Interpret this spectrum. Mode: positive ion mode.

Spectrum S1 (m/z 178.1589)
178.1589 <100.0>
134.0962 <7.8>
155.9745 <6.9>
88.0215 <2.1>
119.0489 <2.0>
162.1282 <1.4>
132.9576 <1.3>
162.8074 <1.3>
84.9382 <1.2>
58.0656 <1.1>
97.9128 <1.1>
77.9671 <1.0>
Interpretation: Ion formula probably C12H20N+. Observed at 554 s.

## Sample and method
Acquired on: Q Exactive
Study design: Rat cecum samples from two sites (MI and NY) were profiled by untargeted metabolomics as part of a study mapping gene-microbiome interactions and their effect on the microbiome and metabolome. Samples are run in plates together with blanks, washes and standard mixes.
Run type: blank
Method: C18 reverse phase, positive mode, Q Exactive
Title: CMI - SEED - Cecum Metabolomics
